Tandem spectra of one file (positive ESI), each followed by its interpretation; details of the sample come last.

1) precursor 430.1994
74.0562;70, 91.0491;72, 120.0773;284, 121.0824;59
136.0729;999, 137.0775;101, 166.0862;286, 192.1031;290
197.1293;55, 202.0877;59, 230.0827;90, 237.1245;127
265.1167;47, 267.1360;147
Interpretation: Likely Tyr-Thr-Phe, CC(O)C(NC(=O)C(N)Cc1ccc(O)cc1)C(=O)NC(Cc1ccccc1)C(=O)O or a close isomer (C22H27N3O6, [M+H]+). Likely class: Carboxylic acids and derivatives. Confidence 0.74. RT 216 s.
Peak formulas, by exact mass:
91.0491 C2H7N2O2+
120.0773 C3H10N3O2+
166.0862 C9H12NO2+
192.1031 C11H14NO2+
197.1293 C10H17N2O2+
265.1167 C13H17N2O4+ (loss of C9H11NO2)
267.1360 C18H19O2+ (loss of C4H9N3O4)
Structure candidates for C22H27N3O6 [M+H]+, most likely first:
Tyr-Thr-Phe, CC(O)C(NC(=O)C(N)Cc1ccc(O)cc1)C(=O)NC(Cc1ccccc1)C(=O)O (0.74)
not listed (0.26)

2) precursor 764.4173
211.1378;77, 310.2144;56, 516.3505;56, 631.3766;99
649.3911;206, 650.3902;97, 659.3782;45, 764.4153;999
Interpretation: Ion C34H59N7NaO11+, likely [M+Na]+ of C34H59N7O11; structure open. Another ion of the same compound would help confirm this. Confidence 0.88. RT 254 s.

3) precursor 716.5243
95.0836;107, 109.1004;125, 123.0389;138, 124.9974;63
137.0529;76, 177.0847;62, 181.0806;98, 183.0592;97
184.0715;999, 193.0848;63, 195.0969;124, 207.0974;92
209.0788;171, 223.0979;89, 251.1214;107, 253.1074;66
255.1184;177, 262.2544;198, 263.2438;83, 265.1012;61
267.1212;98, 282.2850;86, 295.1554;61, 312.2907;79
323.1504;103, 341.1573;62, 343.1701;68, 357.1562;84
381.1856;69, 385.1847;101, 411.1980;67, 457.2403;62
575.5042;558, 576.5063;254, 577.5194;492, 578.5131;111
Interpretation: Tentative composition C39H75NO8P+. Likely class: Glycerophospholipids. Confidence 0.88. RT 681 s.
Peak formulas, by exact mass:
109.1004 C8H13+
184.0715 C5H15NO4P+
193.0848 C11H13O3+
209.0788 C11H13O4+
253.1074 C13H17O5+
255.1184 C20H15+
262.2544 C18H32N+
267.1212 C14H19O5+
312.2907 C19H38NO2+
575.5042 C37H67O4+ (loss of C2H8NO4P)
577.5194 C37H69O4+ (loss of C2H6NO4P)
578.5131 C36H68NO4+ (loss of C3H7O4P)

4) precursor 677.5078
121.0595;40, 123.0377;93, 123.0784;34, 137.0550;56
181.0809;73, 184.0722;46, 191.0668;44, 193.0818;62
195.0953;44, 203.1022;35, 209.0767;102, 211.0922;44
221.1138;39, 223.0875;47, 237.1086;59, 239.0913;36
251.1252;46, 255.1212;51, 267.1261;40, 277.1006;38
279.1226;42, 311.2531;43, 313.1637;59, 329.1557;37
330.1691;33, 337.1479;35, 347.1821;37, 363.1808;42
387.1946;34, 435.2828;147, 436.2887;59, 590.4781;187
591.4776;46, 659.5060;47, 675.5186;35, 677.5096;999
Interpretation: Tentative composition C37H70N2NaO7+. This spectrum alone may not be enough to confirm it. Confidence 0.56. RT 744 s.
Peak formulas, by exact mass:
121.0595 C3H9N2O3+
123.0784 C6H12NaO+
137.0550 C3H9N2O4+
181.0809 C5H13N2O5+
195.0953 C6H15N2O5+
223.0875 C14H11N2O+
239.0913 C12H15O5+
279.1226 C15H19O5+
311.2531 C17H36NaO3+
435.2828 C22H40N2NaO5+
677.5096 C37H70N2NaO7+ (precursor)
Structure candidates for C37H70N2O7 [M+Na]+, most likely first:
CC(C)CCCCCCCCCCCC(=O)OC(CCCCCCCCCCCC(C)C)CC(=O)NCC(=O)NC(CO)C(=O)O (0.26)
NAGlySer 15:0/17:0, CCCCCCCCCCCCCCC(=O)OC(CCCCCCCC)CCCCCCCC(=O)NCC(=O)NC(CO)C(=O)O (0.04)
CCCC(C)CCCCCCCCCC(CC(=O)NCC(=O)NC(CO)C(=O)O)OC(=O)CCCCCCCCCCCC(C)C (0.03)
not listed (0.67)

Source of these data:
Organism: Homo sapiens
Acquired on: maXis
Preparation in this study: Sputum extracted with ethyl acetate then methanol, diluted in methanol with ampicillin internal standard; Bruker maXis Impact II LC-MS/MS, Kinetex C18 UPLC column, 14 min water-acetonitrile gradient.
Clinical group: cystic fibrosis
Method: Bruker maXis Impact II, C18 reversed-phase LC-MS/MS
Extract: ethyl acetate and methanol
Material: sputum
Title: Longitudinal CF Sputum Samples
Tags: Cystic Fibrosis
Accession: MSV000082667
